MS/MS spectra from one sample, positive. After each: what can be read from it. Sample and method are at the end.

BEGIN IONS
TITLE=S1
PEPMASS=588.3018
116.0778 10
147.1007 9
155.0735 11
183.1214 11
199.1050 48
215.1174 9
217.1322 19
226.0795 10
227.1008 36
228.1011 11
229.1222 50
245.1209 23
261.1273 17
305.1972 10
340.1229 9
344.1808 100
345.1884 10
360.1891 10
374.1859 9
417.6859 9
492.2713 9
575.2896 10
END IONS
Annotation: Ion C29H42N5O8+, likely [M+H]+ of C29H41N5O8; structure open. A better scan would help confirm this. RT 2.7 min.
Fragment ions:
492.2713 = C25H38N3O7+ (C4H4N2O lost)
374.1859 = C18H24N5O4+
340.1229 = C13H18N5O6+
261.1273 = C19H17O+
229.1222 = C15H17O2+
228.1011 = C14H14NO2+
217.1322 = C13H17N2O+
215.1174 = C13H15N2O+
199.1050 = C4H15N4O5+
147.1007 = C7H15O3+

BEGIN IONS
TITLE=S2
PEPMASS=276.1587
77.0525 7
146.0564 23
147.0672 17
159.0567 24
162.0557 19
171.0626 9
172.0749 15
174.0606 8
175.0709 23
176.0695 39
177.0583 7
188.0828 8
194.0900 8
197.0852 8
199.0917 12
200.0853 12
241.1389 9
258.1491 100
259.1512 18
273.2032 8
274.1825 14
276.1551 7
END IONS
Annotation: Tentative composition C16H22NO3+. RT 3.4 min.
Fragment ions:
258.1491 = C16H20NO2+ (H2O lost)
176.0695 = C10H10NO2+
172.0749 = C11H10NO+
162.0557 = C9H8NO2+

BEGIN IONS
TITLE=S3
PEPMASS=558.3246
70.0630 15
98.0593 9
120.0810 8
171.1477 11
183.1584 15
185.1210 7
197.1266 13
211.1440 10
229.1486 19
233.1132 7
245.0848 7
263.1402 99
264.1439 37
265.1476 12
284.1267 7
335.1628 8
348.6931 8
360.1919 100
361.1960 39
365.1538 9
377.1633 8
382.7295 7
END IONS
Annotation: Ion C29H44N5O6+, likely [M+H]+ of C29H43N5O6; structure open. A better scan would help confirm this. RT 2.8 min.
Fragment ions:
245.0848 = C15H9N4+
233.1132 = C9H17N2O5+
211.1440 = C11H19N2O2+
183.1584 = C9H19N4+
120.0810 = C8H10N+
98.0593 = C5H8NO+

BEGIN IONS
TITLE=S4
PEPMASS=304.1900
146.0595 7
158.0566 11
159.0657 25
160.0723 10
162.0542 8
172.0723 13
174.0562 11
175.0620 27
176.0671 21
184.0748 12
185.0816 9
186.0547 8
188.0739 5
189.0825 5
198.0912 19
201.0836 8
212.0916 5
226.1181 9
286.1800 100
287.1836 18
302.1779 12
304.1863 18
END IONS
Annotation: Ion formula C18H26NO3+; adduct and structure open. Likely class: Quinolines and derivatives. A better scan would help confirm this. RT 4.1 min.
Fragment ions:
286.1800 = C18H24NO2+ (H2O lost)
174.0562 = C10H8NO2+
162.0542 = C9H8NO2+
146.0595 = C9H8NO+

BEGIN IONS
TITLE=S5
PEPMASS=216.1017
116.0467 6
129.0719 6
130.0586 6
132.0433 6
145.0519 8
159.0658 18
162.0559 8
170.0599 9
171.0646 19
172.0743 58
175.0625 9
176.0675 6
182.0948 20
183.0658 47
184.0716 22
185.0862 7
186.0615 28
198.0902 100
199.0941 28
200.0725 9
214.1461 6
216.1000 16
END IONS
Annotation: Tentative composition C13H14NO2+. RT 2.9 min.
Fragment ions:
216.1000 = C13H14NO2+ (precursor)
200.0725 = C12H10NO2+ (CH4 lost)
198.0902 = C13H12NO+ (H2O lost)
172.0743 = C11H10NO+ (C2H4O lost)
170.0599 = C11H8NO+ (C2H6O lost)
162.0559 = C9H8NO2+ (C4H6 lost)
132.0433 = C8H6NO+ (C5H8O lost)

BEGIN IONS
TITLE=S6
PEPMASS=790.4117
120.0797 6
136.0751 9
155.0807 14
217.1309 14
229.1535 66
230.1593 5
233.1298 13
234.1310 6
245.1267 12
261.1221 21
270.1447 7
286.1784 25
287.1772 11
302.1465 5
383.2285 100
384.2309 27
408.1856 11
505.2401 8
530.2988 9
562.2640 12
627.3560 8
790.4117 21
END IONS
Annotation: Likely CCC(C)C(NC(=O)C1CCCN1C(=O)CNC(=O)C1CCCN1C(=O)C(Cc1ccccc1)NC(=O)C1CCCN1C(=O)C(N)Cc1ccc(O)cc1)C(=O)O or a close isomer (C41H55N7O9, [M+H]+). RT 3.0 min.
Ranked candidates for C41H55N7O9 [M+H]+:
CCC(C)C(NC(=O)C1CCCN1C(=O)CNC(=O)C1CCCN1C(=O)C(Cc1ccccc1)NC(=O)C1CCCN1C(=O)C(N)Cc1ccc(O)cc1)C(=O)O 72%
something else 28%
Fragment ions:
790.4117 = C41H56N7O9+ (precursor)
229.1535 = C11H21N2O3+
155.0807 = C7H11N2O2+
136.0751 = C8H10NO+
120.0797 = C8H10N+

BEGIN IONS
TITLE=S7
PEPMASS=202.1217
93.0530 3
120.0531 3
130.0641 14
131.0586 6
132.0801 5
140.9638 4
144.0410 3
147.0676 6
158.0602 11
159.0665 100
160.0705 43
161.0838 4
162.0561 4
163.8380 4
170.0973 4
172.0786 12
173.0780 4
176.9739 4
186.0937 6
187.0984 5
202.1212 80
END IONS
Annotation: [M+H]+ of C13H15NO, probably 2-butyl-1H-quinolin-4-one, CCCCc1cc(=O)c2ccccc2[nH]1. RT 2.9 min.
Ranked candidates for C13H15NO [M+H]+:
2-butyl-1H-quinolin-4-one, CCCCc1cc(=O)c2ccccc2[nH]1 73%
2-(2-methylpropyl)-1H-quinolin-4-one, CC(C)Cc1cc(=O)c2ccccc2[nH]1 3%
something else 24%
Fragment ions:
202.1212 = C13H16NO+ (precursor)
170.0973 = C12H12N+ (CH4O lost)
158.0602 = C10H8NO+ (C3H8 lost)
132.0801 = C9H10N+ (C4H6O lost)
130.0641 = C9H8N+ (C4H8O lost)

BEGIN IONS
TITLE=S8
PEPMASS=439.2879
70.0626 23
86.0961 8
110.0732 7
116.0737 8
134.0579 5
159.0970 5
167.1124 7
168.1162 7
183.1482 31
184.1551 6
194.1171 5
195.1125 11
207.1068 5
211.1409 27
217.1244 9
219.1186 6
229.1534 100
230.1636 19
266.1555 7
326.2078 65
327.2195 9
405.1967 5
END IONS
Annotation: Tentative composition C22H39N4O5+. RT 2.9 min.
Ranked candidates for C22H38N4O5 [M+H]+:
CC(C)CC(N)C(=O)N1CCCC1C(=O)N1CCCC1C(=O)NC(CC(C)C)C(=O)O 6%
CCC(C)C(N)C(=O)N1CCCC1C(=O)N1CCCC1C(=O)NC(C(=O)O)C(C)CC (in silico) 4%
CCC(C)C(N)C(=O)N1CCCC1C(=O)N1CCCC1C(=O)NC(CC(C)C)C(=O)O (in silico) 3%
something else 87%
Fragment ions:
230.1636 = C14H20N3+
229.1534 = C11H21N2O3+
219.1186 = C17H15+
217.1244 = C14H17O2+
211.1409 = C6H19N4O4+
207.1068 = C6H15N4O4+
195.1125 = C10H15N2O2+
194.1171 = C11H16NO2+
183.1482 = C10H19N2O+
167.1124 = C4H15N4O3+
86.0961 = C5H12N+

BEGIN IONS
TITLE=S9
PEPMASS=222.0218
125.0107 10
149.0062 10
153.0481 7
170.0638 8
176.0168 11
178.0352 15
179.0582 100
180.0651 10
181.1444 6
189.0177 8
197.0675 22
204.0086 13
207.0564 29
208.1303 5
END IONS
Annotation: Tentative composition C10H8NO3S+. A better scan would help confirm this. Much of the strong signal is not assigned to this ion. RT 3.4 min.

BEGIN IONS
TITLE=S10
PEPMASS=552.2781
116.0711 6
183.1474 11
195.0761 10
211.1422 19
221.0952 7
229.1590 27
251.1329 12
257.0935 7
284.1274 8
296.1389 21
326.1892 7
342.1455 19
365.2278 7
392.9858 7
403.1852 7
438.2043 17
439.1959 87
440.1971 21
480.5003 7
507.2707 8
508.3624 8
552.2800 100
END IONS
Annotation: Tentative composition C27H39N5NaO6+. This ion alone may not settle the call. RT 2.9 min.
Fragment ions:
552.2800 = C27H39N5NaO6+ (precursor)
251.1329 = C8H19N4O5+
116.0711 = C5H10NO2+

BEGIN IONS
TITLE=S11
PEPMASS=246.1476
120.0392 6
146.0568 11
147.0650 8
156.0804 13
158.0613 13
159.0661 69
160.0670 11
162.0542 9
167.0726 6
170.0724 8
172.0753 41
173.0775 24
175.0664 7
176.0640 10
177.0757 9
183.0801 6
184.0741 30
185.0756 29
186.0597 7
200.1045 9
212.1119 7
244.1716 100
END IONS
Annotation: Tentative composition C15H20NO2+. This ion alone may not settle the call. RT 3.6 min.

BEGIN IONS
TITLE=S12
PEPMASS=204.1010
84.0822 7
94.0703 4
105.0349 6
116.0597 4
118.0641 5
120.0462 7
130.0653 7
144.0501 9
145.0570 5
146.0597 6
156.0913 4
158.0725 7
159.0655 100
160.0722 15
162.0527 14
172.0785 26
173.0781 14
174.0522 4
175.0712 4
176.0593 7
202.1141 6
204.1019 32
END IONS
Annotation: Ion formula C12H14NO2+; adduct and structure open. Much of the strong signal is not assigned to this ion. RT 2.8 min.

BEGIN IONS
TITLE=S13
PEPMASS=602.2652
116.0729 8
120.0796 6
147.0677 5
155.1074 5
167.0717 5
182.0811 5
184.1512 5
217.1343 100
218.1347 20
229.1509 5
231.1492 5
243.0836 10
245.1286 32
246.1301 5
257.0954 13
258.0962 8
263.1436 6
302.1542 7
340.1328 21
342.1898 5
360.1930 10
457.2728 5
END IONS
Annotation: Ion C29H40N5O7S+, likely [M+H]+ of C29H39N5O7S; structure open. A better scan would help confirm this. RT 3.0 min.
Ranked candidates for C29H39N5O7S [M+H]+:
CSCCC(NC(=O)C1CCC(=O)N1)C(=O)N1CCCC1C(=O)NC(Cc1ccccc1)C(=O)N1CCCC1C(=O)O (in silico) 18%
something else 82%
Fragment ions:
457.2728 = C26H37N2O5+
245.1286 = C14H17N2O2+
231.1492 = C14H19N2O+
182.0811 = C9H12NO3+
155.1074 = C9H15O2+
120.0796 = C8H10N+

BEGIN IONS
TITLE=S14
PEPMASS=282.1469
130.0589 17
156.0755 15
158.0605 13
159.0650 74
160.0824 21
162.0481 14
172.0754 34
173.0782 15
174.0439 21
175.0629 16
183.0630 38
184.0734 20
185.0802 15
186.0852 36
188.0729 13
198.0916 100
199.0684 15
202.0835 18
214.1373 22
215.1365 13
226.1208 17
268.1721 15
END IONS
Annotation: Ion C18H20NO2+, likely [M+H]+ of C18H19NO2; structure open. Much of the strong signal is not assigned to this ion. RT 4.3 min.

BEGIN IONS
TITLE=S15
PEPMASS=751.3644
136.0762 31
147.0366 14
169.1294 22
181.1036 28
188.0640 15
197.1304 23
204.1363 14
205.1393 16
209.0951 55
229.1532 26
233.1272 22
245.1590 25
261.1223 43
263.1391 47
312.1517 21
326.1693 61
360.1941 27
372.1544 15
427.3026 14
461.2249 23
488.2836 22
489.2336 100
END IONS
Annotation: Likely CC(C)C(NC(=O)C1CCCN1C(=O)C(N)Cc1ccc(O)cc1)C(=O)NC(CCC(=O)O)C(=O)N1CCCC1C(=O)NC(Cc1ccccc1)C(=O)O or a close isomer (C38H50N6O10, [M+H]+). A better scan would help confirm this. RT 2.9 min.
Ranked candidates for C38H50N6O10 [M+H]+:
CC(C)C(NC(=O)C1CCCN1C(=O)C(N)Cc1ccc(O)cc1)C(=O)NC(CCC(=O)O)C(=O)N1CCCC1C(=O)NC(Cc1ccccc1)C(=O)O 74%
something else 26%
Fragment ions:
263.1391 = C14H19N2O3+
245.1590 = C10H21N4O3+
233.1272 = C13H17N2O2+
229.1532 = C11H21N2O3+
209.0951 = C15H13O+
205.1393 = C6H17N6O2+
136.0762 = C8H10NO+

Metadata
Organism or sample type: Pseudomonas aeruginosa
Mass spectrometer: microTOF LC
Genotype: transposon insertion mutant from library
Strain: PA14
Extract: ethyl acetate/methanol
Dataset: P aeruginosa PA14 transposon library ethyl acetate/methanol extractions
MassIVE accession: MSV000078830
